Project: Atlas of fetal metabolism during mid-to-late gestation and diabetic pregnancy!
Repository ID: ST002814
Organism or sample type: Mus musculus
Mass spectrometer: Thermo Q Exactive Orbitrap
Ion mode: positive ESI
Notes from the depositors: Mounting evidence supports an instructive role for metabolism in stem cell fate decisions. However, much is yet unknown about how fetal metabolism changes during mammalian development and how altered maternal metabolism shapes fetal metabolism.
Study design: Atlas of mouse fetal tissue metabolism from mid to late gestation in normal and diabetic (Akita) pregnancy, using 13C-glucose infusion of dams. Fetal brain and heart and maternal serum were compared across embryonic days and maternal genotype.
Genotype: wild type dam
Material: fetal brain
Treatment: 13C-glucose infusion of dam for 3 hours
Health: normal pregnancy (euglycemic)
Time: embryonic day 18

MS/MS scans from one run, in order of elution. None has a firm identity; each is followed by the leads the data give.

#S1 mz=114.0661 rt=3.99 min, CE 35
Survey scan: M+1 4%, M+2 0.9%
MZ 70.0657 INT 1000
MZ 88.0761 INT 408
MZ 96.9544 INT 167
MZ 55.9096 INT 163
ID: Composition C4H8N3O+; not identified further. This scan alone may not settle the call.

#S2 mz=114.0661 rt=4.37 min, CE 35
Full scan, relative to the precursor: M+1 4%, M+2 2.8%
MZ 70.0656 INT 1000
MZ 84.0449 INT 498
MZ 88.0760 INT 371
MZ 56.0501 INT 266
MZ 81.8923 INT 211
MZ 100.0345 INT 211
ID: Best ion formula, uncertain: C4H8N3O+. This scan alone may not settle the call.

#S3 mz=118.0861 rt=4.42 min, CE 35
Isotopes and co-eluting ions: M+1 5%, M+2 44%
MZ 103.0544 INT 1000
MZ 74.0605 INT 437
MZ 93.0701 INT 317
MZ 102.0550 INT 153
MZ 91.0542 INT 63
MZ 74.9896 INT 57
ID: Composition C5H12NO2+; not identified further. Some main peaks are unassigned, so the spectrum may be mixed.

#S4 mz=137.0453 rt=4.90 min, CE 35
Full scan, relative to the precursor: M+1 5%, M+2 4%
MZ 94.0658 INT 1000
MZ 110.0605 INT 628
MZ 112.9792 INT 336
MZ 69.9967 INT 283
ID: Best ion formula, uncertain: C5H5N4O+. Some main peaks are unassigned, so the spectrum may be mixed.

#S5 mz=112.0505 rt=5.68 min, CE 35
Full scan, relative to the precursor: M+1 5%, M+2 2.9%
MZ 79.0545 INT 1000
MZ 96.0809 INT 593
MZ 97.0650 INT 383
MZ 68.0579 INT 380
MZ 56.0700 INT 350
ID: Composition C4H6N3O+; not identified further. This scan alone may not settle the call. Some main peaks are unassigned, so the spectrum may be mixed.

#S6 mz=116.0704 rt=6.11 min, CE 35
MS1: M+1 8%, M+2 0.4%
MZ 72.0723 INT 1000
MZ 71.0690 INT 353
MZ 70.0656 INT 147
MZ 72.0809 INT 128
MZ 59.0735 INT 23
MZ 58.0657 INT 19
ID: Best ion formula, uncertain: C5H10NO2+. Some main peaks are unassigned, so the spectrum may be mixed.

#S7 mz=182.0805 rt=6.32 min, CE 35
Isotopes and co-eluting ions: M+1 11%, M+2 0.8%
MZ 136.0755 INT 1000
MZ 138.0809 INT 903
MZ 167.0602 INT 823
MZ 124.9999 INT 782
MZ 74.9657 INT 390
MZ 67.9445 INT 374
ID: Likely formula C9H11NO3 ([M+H]+, ion C9H12NO3+). Some main peaks are unassigned, so the spectrum may be mixed.

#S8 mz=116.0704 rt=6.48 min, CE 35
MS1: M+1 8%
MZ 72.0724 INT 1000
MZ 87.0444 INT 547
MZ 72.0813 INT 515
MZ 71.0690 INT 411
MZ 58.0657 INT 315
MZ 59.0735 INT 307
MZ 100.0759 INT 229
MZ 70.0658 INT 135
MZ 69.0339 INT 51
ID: Likely formula C5H9NO2 ([M+H]+, ion C5H10NO2+).
Structure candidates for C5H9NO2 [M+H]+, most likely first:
- Proline, O=C(O)C1CCCN1: 0.39
- none of these: 0.61
Peak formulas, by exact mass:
- 58.0657 C3H8N+ loss of C2H2O2
- 69.0339 C4H5O+ loss of CH5NO
- 70.0658 C4H8N+ loss of CH2O2
- 72.0813 C4H10N+ loss of CO2
- 87.0444 C4H7O2+ loss of CH3N
